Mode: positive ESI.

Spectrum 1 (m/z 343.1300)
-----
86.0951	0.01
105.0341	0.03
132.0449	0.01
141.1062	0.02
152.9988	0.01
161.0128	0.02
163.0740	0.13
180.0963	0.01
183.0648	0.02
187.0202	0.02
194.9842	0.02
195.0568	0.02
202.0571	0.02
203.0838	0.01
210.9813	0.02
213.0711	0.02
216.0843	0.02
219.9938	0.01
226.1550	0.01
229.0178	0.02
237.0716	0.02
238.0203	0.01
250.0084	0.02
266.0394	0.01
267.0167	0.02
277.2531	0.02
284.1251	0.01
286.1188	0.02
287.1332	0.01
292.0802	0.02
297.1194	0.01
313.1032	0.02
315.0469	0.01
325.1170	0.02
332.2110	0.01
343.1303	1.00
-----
Mass differences fit H2O to 325.1170. By mass alone: 86.0951 C5H12N+. Retention time: 135 s.

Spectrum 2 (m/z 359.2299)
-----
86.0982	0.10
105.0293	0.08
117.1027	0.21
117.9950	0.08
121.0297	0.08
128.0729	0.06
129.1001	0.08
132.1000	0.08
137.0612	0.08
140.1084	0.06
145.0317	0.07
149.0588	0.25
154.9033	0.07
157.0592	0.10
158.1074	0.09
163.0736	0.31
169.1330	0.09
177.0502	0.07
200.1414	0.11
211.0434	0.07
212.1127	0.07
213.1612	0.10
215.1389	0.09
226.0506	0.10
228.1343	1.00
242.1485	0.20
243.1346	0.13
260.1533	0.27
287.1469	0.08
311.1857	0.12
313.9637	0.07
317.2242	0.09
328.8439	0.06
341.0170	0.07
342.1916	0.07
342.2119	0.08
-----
Ion formula probably C16H31N4O5+. Estimated probability 0.56. Retention time: 132 s.
Chance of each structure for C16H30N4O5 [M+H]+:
  Val-Gln-Leu, CC(C)CC(NC(=O)C(CCC(N)=O)NC(=O)C(N)C(C)C)C(=O)O, p=0.22
  Val-Gln-Ile, CCC(C)C(NC(=O)C(CCC(N)=O)NC(=O)C(N)C(C)C)C(=O)O, p=0.12
  not listed, p=0.66
Peak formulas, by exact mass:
  242.1485 = C11H20N3O3+
  215.1389 = C10H19N2O3+
  200.1414 = C14H18N+
  177.0502 = C5H9N2O5+
  169.1330 = C9H17N2O+
  163.0736 = C10H11O2+
  157.0592 = C6H9N2O3+
  149.0588 = C9H9O2+
  117.1027 = C5H13N2O+
  105.0293 = C2H5N2O3+

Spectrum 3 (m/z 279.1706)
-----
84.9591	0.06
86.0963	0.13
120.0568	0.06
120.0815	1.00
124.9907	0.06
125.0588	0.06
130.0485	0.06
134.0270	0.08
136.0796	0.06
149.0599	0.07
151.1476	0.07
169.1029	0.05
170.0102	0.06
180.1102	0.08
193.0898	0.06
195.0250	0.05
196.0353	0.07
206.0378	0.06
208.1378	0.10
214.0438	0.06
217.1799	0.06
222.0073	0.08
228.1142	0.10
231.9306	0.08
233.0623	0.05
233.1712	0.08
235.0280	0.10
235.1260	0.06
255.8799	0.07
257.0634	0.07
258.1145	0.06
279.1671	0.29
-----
Likely formula C15H22N2O3 ([M+H]+, ion C15H23N2O3+). Retention time: 138 s.

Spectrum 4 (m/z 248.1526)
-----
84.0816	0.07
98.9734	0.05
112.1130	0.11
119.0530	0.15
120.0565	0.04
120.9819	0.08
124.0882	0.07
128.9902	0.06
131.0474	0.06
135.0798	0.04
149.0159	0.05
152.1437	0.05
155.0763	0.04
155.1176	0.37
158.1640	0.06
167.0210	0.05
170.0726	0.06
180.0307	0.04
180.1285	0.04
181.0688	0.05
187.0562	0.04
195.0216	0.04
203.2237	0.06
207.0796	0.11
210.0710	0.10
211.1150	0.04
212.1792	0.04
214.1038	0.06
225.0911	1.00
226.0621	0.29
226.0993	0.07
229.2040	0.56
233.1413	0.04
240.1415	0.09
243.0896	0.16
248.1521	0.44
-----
By mass alone: 158.1640 C8H20N3+, 152.1437 C10H18N+, 84.0816 C5H10N+. Retention time: 137 s.

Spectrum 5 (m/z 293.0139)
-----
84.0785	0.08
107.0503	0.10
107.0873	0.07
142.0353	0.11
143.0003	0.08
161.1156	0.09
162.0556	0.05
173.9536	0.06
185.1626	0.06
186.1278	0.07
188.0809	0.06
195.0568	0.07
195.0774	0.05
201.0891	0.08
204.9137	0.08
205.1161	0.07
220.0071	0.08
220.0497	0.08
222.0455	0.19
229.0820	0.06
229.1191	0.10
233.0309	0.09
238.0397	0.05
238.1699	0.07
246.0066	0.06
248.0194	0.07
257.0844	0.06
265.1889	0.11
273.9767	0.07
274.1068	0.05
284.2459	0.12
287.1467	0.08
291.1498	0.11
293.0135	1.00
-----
Ion formula probably C9H10N4NaO2S2+. A better scan would help confirm this. Retention time: 131 s.

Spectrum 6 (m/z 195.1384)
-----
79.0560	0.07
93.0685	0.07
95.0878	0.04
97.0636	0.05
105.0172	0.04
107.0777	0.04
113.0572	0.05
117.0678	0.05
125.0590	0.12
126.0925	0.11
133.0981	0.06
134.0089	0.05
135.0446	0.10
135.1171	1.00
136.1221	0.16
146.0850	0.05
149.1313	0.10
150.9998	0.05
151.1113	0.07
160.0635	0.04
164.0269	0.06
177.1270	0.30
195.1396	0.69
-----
Mass differences fit H2O to 177.1270, CH2O2 to 149.1313, C2H4O2 to 135.1171. By mass alone: 149.1313 C11H17+, 135.1171 C10H15+. Retention time: 147 s.

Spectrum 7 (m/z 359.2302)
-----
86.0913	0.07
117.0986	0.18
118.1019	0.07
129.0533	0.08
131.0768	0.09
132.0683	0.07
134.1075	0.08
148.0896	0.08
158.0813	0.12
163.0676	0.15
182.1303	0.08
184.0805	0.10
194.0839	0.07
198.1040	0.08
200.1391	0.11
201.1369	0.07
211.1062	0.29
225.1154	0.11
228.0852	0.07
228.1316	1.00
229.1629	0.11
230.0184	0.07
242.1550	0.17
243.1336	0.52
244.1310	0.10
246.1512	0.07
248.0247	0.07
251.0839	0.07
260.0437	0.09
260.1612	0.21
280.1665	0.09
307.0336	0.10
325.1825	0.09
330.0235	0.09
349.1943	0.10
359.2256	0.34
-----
Composition C16H31N4O5+; not identified further. A better scan would help confirm this. Estimated probability 0.92. Retention time: 131 s.
Chance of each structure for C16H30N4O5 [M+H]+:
  Val-Gln-Leu, CC(C)CC(NC(=O)C(CCC(N)=O)NC(=O)C(N)C(C)C)C(=O)O, p=0.17
  Val-Gln-Ile, CCC(C)C(NC(=O)C(CCC(N)=O)NC(=O)C(N)C(C)C)C(=O)O, p=0.10
  Gln-Val-Leu, CC(C)CC(NC(=O)C(NC(=O)C(N)CCC(N)=O)C(C)C)C(=O)O, p=0.04
  not listed, p=0.69
Peak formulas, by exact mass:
  359.2256 = precursor
  244.1310 = C15H18NO2+
  243.1336 = C11H19N2O4+
  229.1629 = C10H21N4O2+
  228.1316 = C10H18N3O3+
  228.0852 = C10H14NO5+
  211.1062 = C10H15N2O3+
  201.1369 = C13H17N2+
  200.1391 = C9H18N3O2+
  158.0813 = C7H12NO3+
  129.0533 = C6H9O3+

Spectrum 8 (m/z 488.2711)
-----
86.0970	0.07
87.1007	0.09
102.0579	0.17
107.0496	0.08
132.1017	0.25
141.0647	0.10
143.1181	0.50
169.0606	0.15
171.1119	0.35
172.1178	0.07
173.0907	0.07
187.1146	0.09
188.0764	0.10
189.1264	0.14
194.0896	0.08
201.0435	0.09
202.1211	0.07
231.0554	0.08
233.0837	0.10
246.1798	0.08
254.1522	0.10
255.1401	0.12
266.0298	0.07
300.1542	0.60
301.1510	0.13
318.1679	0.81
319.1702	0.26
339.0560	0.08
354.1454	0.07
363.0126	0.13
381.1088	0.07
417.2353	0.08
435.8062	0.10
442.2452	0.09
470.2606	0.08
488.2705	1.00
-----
Mass differences fit H2O to 470.2606. By mass alone: 143.1181 C7H15N2O+, 107.0496 C7H7O+, 86.0970 C5H12N+. Retention time: 134 s.

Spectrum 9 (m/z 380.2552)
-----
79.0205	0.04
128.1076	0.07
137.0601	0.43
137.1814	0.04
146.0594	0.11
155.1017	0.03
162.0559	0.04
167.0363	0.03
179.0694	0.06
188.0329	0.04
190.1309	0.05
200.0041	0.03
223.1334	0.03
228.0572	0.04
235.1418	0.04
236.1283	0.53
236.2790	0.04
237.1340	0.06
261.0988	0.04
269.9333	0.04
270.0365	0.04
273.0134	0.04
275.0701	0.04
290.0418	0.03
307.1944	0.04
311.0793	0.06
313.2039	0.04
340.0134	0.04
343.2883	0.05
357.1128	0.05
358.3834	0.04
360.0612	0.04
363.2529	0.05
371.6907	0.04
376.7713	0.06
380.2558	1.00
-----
Formula candidates: C20H34N3O4+ (57% of fragment height). By mass alone: 137.0601 C8H9O2+, 128.1076 C7H14NO+. Retention time: 130 s.

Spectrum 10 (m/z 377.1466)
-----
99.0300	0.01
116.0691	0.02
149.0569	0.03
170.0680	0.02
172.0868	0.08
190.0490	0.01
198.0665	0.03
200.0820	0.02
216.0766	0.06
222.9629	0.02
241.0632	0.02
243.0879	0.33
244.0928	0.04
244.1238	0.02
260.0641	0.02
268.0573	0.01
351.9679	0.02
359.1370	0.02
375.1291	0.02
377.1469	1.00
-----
Likely Riboflavin, Cc1cc2nc3c(=O)[nH]c(=O)nc-3n(CC(O)C(O)C(O)CO)c2cc1C (C17H20N4O6, [M+H]+). Estimated probability 0.80. Retention time: 136 s.
Chance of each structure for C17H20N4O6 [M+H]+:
  Riboflavin, Cc1cc2nc3c(=O)[nH]c(=O)nc-3n(CC(O)C(O)C(O)CO)c2cc1C, p=0.80
  Cc1cc2nc3[nH]c(=O)n(CC(O)C(O)C(O)CO)c(=O)c3nc2cc1C, p=0.07
  Cc1ccc2c(nc3c(=O)[nH]c(=O)nc-3n2CC(O)C(O)C(O)CO)c1C, p=0.04
  Cc1ccc2nc3c(=O)[nH]c(=O)nc-3n(CC(O)C(O)C(O)CO)c2c1C, p=0.03
  not listed, p=0.06
Peak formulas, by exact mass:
  377.1469 = precursor
  268.0573 = C15H10NO4+
  260.0641 = C12H10N3O4+
  216.0766 = C11H10N3O2+
  190.0490 = C10H8NO3+
  172.0868 = C10H10N3+
  116.0691 = C5H10NO2+

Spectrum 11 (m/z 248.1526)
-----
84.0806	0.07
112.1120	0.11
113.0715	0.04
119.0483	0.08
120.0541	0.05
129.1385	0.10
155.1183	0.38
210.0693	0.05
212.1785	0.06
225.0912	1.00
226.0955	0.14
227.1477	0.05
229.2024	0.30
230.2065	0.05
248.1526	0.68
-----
By mass alone: 155.1183 C8H15N2O+, 129.1385 C7H17N2+, 112.1120 C7H14N+, 84.0806 C5H10N+. Retention time: 139 s.

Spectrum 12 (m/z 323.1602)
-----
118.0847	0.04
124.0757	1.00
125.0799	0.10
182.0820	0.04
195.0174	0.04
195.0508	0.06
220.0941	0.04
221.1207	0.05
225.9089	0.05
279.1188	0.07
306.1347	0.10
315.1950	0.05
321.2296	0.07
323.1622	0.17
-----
Ion formula probably C16H23N2O5+. Estimated probability 0.55. Retention time: 140 s.
Peak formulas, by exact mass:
  323.1622 = precursor
  220.0941 = C12H14NO3+
  124.0757 = C7H10NO+
  118.0847 = C5H12NO2+

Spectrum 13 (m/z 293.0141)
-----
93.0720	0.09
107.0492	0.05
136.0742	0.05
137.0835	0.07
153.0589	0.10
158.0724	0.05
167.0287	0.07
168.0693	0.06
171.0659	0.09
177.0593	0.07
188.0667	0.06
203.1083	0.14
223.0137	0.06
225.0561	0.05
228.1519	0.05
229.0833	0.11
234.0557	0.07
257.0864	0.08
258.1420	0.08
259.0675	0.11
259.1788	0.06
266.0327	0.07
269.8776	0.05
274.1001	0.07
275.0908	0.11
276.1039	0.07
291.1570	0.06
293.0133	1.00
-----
Ion formula probably C9H10N4NaO2S2+. A better scan would help confirm this. Retention time: 132 s.

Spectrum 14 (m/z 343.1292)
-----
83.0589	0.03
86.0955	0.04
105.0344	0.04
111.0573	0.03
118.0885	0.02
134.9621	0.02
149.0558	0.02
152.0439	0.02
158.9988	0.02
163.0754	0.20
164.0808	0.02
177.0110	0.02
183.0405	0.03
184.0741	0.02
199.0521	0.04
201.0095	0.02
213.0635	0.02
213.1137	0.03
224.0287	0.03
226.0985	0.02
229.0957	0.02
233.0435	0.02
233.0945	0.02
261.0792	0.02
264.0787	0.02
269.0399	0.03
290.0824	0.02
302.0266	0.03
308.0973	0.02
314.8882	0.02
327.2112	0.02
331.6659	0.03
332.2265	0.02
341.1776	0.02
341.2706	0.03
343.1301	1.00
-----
Ion formula probably C18H19N2O5+. A better scan would help confirm this. Estimated probability 0.72. Retention time: 135 s.
Peak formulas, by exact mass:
  343.1301 = precursor
  233.0945 = C17H13O+
  233.0435 = C12H9O5+
  229.0957 = C13H13N2O2+
  213.0635 = C12H9N2O2+
  184.0741 = C12H10NO+
  183.0405 = C7H7N2O4+
  163.0754 = C10H11O2+
  149.0558 = C4H9N2O4+
  86.0955 = C5H12N+
  83.0589 = C4H7N2+

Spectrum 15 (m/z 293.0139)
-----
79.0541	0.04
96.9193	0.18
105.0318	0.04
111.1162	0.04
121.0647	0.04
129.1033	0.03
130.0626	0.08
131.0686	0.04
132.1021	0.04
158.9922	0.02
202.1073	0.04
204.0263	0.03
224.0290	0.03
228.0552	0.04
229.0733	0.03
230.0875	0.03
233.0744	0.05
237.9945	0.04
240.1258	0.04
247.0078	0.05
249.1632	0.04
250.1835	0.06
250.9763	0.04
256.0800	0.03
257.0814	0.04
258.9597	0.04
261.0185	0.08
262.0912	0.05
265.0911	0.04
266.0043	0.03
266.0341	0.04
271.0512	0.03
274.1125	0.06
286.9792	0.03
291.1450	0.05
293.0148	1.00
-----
Ion formula probably C9H10N4NaO2S2+. A better scan would help confirm this. Retention time: 133 s.

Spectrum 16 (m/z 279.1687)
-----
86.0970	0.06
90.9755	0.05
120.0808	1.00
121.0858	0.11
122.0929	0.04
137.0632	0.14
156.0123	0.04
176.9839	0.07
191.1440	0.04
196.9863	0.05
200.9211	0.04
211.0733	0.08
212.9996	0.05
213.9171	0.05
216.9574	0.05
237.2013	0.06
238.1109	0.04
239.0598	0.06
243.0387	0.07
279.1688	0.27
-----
Ion formula probably C15H23N2O3+. Estimated probability 0.55. Retention time: 149 s.
Peak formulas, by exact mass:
  279.1688 = precursor
  120.0808 = C8H10N+
  86.0970 = C5H12N+

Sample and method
Species: Homo sapiens
MS platform: impact
Material: feces
Method: C18 reverse phase, ESI positive, Maxis Impact HD
Time: day 24
Extract: ethanol-water (9:1)
Clinical group: healthy
Project: Malawi Legume Study
